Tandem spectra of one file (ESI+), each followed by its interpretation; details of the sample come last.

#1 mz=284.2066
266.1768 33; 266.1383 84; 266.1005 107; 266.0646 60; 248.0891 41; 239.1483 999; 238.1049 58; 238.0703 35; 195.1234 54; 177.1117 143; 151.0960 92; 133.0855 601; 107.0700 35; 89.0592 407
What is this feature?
Main product ions: 239.1483 C10H23O6+, 133.0855 C6H13O3+, 89.0592 C4H9O2+. Tentatively 3,6,9,12,15-Pentaoxaheptadecan-1-ol, CCOCCOCCOCCOCCOCCO (C12H26O6, [M+NH4]+). Class: Organooxygen compounds. RT 1.8 min.
Structure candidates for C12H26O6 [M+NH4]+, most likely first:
- 3,6,9,12,15-Pentaoxaheptadecan-1-ol, CCOCCOCCOCCOCCOCCO, p=52%
- something else, p=48%

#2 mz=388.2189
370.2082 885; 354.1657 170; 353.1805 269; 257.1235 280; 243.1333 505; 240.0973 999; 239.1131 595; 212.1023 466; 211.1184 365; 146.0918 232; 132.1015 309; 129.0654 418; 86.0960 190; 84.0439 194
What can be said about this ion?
Fragments: 370.2082 C16H28N5O5+, 240.0973 C10H14N3O4+. Tentatively Gln-Gln-Ile, CCC(C)C(NC(=O)C(CCC(N)=O)NC(=O)C(N)CCC(N)=O)C(=O)O or a related isomer (C16H29N5O6, [M+H]+). RT 1.8 min.
Structure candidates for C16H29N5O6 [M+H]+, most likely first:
- Gln-Gln-Leu, CC(C)CC(NC(=O)C(CCC(N)=O)NC(=O)C(N)CCC(N)=O)C(=O)O, p=28%
- Gln-Gln-Ile, CCC(C)C(NC(=O)C(CCC(N)=O)NC(=O)C(N)CCC(N)=O)C(=O)O, p=15%
- something else, p=57%

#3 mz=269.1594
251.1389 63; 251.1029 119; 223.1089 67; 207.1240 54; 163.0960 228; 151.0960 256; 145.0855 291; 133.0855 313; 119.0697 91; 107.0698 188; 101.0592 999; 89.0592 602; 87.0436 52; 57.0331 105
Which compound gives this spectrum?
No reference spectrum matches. Tentative formulas, best first: C11H25O7+, score 0.75. Top candidate: [M+H]+ of C11H24O7. Under C11H25O7+: peaks explained: 145.0855 C7H13O3+, 133.0855 C6H13O3+, 101.0592 C5H9O2+, 89.0592 C4H9O2+. RT 1.8 min.

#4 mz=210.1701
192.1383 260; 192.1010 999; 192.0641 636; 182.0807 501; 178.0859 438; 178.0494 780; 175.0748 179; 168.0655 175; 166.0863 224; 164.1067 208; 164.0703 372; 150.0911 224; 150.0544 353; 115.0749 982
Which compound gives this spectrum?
Ion formula probably C9H24NO4+. Another ion of the same compound would help confirm this. RT 1.9 min.

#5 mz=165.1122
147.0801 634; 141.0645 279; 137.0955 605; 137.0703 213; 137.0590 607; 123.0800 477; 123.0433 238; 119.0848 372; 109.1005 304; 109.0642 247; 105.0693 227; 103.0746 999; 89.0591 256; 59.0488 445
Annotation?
Fragment formulas: 103.0746 C5H11O2+, 89.0591 C4H9O2+, 59.0488 C3H7O+. Tentatively Triethylene glycol monomethyl ether, COCCOCCOCCO (C7H16O4, [M+H]+). RT 2.0 min.

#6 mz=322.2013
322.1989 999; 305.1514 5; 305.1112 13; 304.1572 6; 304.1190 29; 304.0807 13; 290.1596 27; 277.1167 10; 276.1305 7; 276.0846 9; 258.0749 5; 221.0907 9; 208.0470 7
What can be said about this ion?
Ion formula probably C18H28NO4+. The call may need more than this one scan. RT 2.0 min.

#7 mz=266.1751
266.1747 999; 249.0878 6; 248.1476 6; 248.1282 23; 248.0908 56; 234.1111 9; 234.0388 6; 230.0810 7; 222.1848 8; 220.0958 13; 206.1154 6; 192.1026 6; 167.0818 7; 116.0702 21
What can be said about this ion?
Ion formula probably C15H24NO3+. This scan alone may not settle the call. RT 2.0 min.

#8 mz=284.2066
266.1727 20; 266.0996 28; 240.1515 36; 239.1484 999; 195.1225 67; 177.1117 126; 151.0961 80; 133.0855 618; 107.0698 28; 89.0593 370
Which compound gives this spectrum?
Fragment formulas: 239.1484 C10H23O6+, 195.1225 C8H19O5+, 151.0961 C6H15O4+, 133.0855 C6H13O3+, 89.0593 C4H9O2+. Tentatively 3,6,9,12,15-Pentaoxaheptadecan-1-ol, CCOCCOCCOCCOCCOCCO (C12H26O6, [M+NH4]+). RT 2.1 min.
Structure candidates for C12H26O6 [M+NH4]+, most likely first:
- 3,6,9,12,15-Pentaoxaheptadecan-1-ol, CCOCCOCCOCCOCCOCCO, p=54%
- something else, p=46%

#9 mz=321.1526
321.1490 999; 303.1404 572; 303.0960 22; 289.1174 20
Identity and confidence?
Ion formula probably C17H22NO5+. The selected precursor is its M+1 isotope peak. RT 2.4 min.

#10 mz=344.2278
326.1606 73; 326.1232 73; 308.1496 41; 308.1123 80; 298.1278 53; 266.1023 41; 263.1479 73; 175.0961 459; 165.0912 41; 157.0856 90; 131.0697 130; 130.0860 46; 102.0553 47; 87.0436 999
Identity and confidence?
Fragments: 175.0961 C8H15O4+, 131.0697 C6H11O3+, 87.0436 C4H7O2+. Ion formula probably C14H34NO8+. RT 2.4 min.
Structure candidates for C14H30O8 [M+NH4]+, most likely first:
- heptaethylene glycol, OCCOCCOCCOCCOCCOCCOCCO, p=30%
- something else, p=70%

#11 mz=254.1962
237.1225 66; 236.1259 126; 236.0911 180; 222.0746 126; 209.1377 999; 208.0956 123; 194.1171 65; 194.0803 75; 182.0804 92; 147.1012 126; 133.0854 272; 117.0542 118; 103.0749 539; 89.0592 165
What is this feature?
Likely formula C11H24O5 ([M+NH4]+, ion C11H28NO5+). Class: Organooxygen compounds. RT 2.6 min.
Structure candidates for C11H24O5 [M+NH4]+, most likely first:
- 1-[2-[2-(2-ethoxyethoxy)ethoxy]ethoxy]-2-methoxyethane, CCOCCOCCOCCOCCOC, p=15%
- something else, p=85%

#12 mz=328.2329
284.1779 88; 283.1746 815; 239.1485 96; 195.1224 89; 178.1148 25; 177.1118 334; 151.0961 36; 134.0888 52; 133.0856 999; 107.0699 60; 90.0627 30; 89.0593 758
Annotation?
Main product ions: 283.1746 C12H27O7+, 133.0856 C6H13O3+, 89.0593 C4H9O2+. Likely formula C14H30O7 ([M+NH4]+, ion C14H34NO7+). Class: Organooxygen compounds. RT 2.6 min.
Structure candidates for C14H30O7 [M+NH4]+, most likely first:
- CCOCCOCCOCCOCCOCCOCCO, p=61%
- something else, p=39%

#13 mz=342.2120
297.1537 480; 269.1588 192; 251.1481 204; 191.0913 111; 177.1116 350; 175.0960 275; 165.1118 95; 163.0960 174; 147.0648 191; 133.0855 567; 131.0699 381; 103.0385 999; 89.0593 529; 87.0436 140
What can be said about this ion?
Peaks explained: 297.1537 C12H25O8+, 177.1116 C8H17O4+, 133.0855 C6H13O3+, 131.0699 C6H11O3+, 103.0385 C4H7O3+, 89.0593 C4H9O2+. Tentatively CCOC(=O)COCCOCCOCCOCCOCCO or a related isomer (C14H28O8, [M+NH4]+). RT 2.7 min.
Structure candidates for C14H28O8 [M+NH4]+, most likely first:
- CCOC(=O)COCCOCCOCCOCCOCCO, p=42%
- something else, p=58%

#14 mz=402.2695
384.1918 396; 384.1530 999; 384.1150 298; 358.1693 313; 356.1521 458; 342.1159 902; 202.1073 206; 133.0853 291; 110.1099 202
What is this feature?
Ion formula probably C17H40NO9+. This scan alone may not settle the call. RT 2.7 min.

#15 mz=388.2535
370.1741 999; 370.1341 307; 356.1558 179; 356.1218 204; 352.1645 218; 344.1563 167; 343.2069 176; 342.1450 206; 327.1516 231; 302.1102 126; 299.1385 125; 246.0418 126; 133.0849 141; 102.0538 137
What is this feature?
Ion formula probably C16H38NO9+. This scan alone may not settle the call. RT 2.9 min.

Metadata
Source given for the study: environmental samples
MS platform: LTQ Orbitrap Elite
Sample metadata: setting: surf zone; latitude and longitude as deposited: 32.54 N, 117.13 W; site: Border Field; method: LC-MS/MS positive mode, LTQ Orbitrap Elite; extract: PPL solid-phase extraction; material: seawater or river water
Title: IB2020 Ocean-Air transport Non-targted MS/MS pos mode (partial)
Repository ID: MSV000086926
